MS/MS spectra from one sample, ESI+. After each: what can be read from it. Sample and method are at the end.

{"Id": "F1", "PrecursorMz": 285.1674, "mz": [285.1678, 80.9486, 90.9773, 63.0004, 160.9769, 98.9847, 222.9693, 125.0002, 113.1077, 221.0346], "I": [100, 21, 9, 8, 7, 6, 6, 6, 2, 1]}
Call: Tentative composition C13H26NaO5+. Another ion of the same compound would help confirm this. The spectrum may be mixed. Eluted at 0.9 min. CE 27.5.

{"Id": "F2", "PrecursorMz": 283.1519, "mz": [283.1521, 89.0604, 265.1418, 133.0863, 95.0861, 109.1017, 69.0706, 225.1102, 164.9209, 81.0705], "I": [100, 22, 13, 11, 4, 4, 4, 4, 4, 4], "assignment": ["precursor", "C4H9O2+", "C13H22NaO4+ (loss of H2O)", "C6H13O3+", "C7H11+", "C8H13+", "C5H9+", "C10H18NaO4+ (loss of C3H6O)", "", "C6H9+"]}
Call: Tentative composition C13H24NaO5+. This scan alone may not settle the call. The spectrum may be mixed. Eluted at 0.9 min. CE 27.5.

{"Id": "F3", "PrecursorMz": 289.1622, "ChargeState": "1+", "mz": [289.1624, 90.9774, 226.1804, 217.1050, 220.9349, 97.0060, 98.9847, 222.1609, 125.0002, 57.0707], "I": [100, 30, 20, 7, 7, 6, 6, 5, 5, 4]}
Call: Tentative composition C12H26NaO6+. The spectrum may be mixed. Eluted at 0.9 min. CE 27.5.

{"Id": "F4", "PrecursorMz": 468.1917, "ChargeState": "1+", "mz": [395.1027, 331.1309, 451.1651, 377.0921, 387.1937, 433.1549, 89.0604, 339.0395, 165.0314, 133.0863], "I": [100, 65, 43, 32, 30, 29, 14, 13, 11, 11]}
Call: Mass differences fit NH3 to 451.1651, H2O + NH3 to 433.1549. By mass alone: 133.0863 C6H13O3+, 89.0604 C4H9O2+. Eluted at 0.9 min. CE 27.5.

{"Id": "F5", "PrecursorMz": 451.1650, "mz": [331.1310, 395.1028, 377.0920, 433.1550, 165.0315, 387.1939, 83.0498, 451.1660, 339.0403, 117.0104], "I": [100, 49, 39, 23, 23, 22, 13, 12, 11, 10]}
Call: Tentative formulas, best first: C19H33O8P2+ (score 0.81, explains 94%). If right, neutral C19H32O8P2, [M+H]+. If C19H33O8P2+: peaks explained: 433.1550 C19H31O7P2+, 395.1028 C15H25O8P2+, 377.0920 C15H23O7P2+, 339.0403 C11H17O8P2+, 165.0315 C5H10O4P+, 83.0498 C5H7O+. Mass differences fit H2O to 433.1550, C4H8 to 395.1028. Eluted at 0.9 min. CE 27.5.

{"Id": "F6", "PrecursorMz": 268.2121, "mz": [89.0604, 133.0862, 145.1227, 251.1858, 101.0967, 65.9409, 195.1229, 149.1175, 131.0706, 59.0500], "I": [100, 42, 33, 25, 20, 18, 17, 13, 11, 9], "assignment": ["C4H9O2+ (piece *CCOCCO)", "C6H13O3+ (piece *CCOCCOCCO)", "C8H17O2+ (piece *CCOCCOCCCC)", "C12H27O5+ (loss of NH3)", "C6H13O+ (piece *CCOCCCC)", "", "C8H19O5+ (piece *OCCOCCOCCOCCO)", "C7H17O3+", "C6H11O3+", "C3H7O+"]}
Call: [M+NH4]+ of C12H26O5, probably Tetraethyleneglycol monobutyl ether, CCCCOCCOCCOCCOCCO. Likely class: Organooxygen compounds. Eluted at 0.9 min. CE 27.5.
Chance of each structure for C12H26O5 [M+NH4]+: 87% Tetraethyleneglycol monobutyl ether, CCCCOCCOCCOCCOCCO | 13% something else

{"Id": "F7", "PrecursorMz": 252.2172, "mz": [101.0603, 59.0500, 89.0605, 73.0656, 101.0967, 133.0652, 60.0534, 90.0637, 73.0292, 131.0495], "I": [100, 75, 44, 26, 22, 18, 17, 14, 13, 13], "assignment": ["C5H9O2+", "C3H7O+", "C4H9O2+", "C4H9O+", "C6H13O+", "", "", "", "C3H5O2+", ""]}
Call: Ion C12H30NO4+, likely [M+NH4]+ of C12H26O4; structure open. Likely class: Organooxygen compounds. This scan alone may not settle the call. The spectrum may be mixed. Eluted at 0.9 min. CE 27.5.

{"Id": "F8", "PrecursorMz": 300.1421, "mz": [91.0549, 300.1421, 89.0604, 133.0863, 218.1391, 283.1757, 240.0845, 69.0343, 283.2635, 58.0661], "I": [100, 65, 31, 28, 18, 9, 6, 6, 5, 5], "assignment": ["C7H7+", "precursor", "C4H9O2+", "C6H13O3+", "C10H20NO4+ (loss of C2H3NaO2)", "", "C9H15NNaO5+ (loss of C3H8O)", "C4H5O+", "", "C3H8N+"]}
Call: Tentative composition C12H23NNaO6+. Another ion of the same compound would help confirm this. The spectrum may be mixed. Eluted at 0.9 min. CE 27.5.

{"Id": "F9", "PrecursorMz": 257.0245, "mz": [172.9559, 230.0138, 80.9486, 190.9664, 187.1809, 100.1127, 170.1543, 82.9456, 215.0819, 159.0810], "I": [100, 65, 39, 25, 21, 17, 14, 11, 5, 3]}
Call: Mass differences fit HCN to 230.0138. The spectrum may be mixed. Eluted at 1.0 min. CE 27.5.

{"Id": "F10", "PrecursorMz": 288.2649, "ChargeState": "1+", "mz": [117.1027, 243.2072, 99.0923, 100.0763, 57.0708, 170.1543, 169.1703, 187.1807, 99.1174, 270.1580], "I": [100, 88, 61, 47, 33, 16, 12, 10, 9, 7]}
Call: Tentative formulas, best first: C15H34N3O2+ (score 0.71, explains 71%). If right, neutral C15H33N3O2, [M+H]+. If C15H34N3O2+: peaks explained: 243.2072 C13H27N2O2+, 187.1807 C10H23N2O+, 170.1543 C10H20NO+, 169.1703 C10H21N2+, 117.1027 C5H13N2O+, 100.0763 C5H10NO+, 99.1174 C7H15+, 99.0923 C5H11N2+, 57.0708 C4H9+. Mass differences fit C2H7N to 243.2072. Eluted at 1.0 min. CE 27.5.

{"Id": "F11", "PrecursorMz": 330.1526, "ChargeState": "1+", "mz": [218.1391, 144.0658, 114.0554, 330.1532, 65.9713, 88.1128, 98.9849, 97.0066, 215.0839, 160.0973], "I": [100, 29, 25, 14, 12, 12, 5, 4, 3, 3], "assignment": ["C10H20NO4+", "C6H10NO3+", "C5H8NO2+", "precursor", "", "C5H14N+", "", "", "", ""]}
Call: Ion C13H25NNaO7+, likely [M+Na]+ of C13H25NO7; structure open. Another ion of the same compound would help confirm this. Eluted at 1.0 min. CE 27.5.

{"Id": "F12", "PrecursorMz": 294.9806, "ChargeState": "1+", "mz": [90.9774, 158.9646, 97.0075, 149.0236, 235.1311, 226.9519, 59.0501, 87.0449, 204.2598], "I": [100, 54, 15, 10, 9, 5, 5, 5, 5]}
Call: Reads as inorganic or metal-containing ion. The spectrum may be mixed. Eluted at 1.0 min. CE 27.5.

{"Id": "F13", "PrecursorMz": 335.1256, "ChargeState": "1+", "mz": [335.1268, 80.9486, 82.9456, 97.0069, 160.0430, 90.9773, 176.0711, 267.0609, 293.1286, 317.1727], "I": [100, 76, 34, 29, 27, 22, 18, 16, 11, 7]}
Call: Ion formula C19H20NaO4+; adduct and structure open. Another ion of the same compound would help confirm this. The spectrum may be mixed. Eluted at 1.0 min. CE 27.5.

{"Id": "F14", "PrecursorMz": 442.3381, "mz": [59.0501, 117.0914, 80.9486, 82.9456, 101.0966, 97.0063, 175.1332, 198.8623, 89.0604, 208.8916], "I": [100, 81, 72, 27, 24, 22, 20, 19, 17, 17], "assignment": ["C3H7O+", "C6H13O2+", "", "", "C6H13O+", "", "C9H19O3+", "", "C4H9O2+", ""]}
Call: [M+NH4]+ of C21H44O8; best candidate, uncertain: PPG (7), CC(O)COC(C)COC(C)COC(C)COC(C)COC(C)COC(C)CO. Likely class: Organooxygen compounds. Eluted at 1.0 min. CE 27.5.
Chance of each structure for C21H44O8 [M+NH4]+: 59% PPG (7), CC(O)COC(C)COC(C)COC(C)COC(C)COC(C)COC(C)CO | 18% OCCCOCCCOCCCOCCCOCCCOCCCOCCCO | 23% something else

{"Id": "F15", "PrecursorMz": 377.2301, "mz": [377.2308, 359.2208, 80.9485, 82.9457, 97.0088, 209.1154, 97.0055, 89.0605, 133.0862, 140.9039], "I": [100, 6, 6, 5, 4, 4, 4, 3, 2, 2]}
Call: Mass differences fit H2O to 359.2208. By mass alone: 133.0862 C6H13O3+. Possible markers: 133.0862 (polyethylene glycol unit). Eluted at 1.0 min. CE 27.5.

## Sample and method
Source: Homo sapiens
Instrument: Thermo Q Exactive Orbitrap
Method: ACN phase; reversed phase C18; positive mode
Treatment: adipogenic differentiation cocktail
Strain: TERT-hWA
Extract: ACN phase
Material: Adipocyte spheroids
Time: day 0
Data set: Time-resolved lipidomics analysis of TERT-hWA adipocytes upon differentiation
